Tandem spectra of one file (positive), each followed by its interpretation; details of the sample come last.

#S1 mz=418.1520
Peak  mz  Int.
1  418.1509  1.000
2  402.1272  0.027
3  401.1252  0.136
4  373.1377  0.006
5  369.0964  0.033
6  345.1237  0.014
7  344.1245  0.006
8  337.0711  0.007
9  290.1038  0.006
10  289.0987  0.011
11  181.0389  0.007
Neutral losses: NH3 to 401.1252. Retention 0.5 min.

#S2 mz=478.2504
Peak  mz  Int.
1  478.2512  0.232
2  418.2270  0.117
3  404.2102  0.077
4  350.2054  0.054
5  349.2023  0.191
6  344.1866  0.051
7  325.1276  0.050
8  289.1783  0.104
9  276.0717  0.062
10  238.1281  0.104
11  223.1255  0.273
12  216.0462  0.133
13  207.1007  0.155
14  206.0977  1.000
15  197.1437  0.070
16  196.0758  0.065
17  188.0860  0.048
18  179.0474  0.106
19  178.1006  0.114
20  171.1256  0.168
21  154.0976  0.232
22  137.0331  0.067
Neutral losses: C2H4O2 to 418.2270, C5H7NO3 to 349.2023. Retention 0.7 min.

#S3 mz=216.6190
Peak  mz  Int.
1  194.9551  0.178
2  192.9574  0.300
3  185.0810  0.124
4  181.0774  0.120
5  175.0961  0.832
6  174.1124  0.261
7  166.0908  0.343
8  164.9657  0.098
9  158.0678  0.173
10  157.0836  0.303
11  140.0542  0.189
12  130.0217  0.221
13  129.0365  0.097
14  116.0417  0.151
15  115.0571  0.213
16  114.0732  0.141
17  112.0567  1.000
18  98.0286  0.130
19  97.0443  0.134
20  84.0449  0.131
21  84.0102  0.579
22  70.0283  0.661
Unassigned. Retention 0.2 min.

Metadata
Source: Cyanobacteria
Instrument: maXis
Method: C18 reversed phase, ESI, maXis Q-TOF
Data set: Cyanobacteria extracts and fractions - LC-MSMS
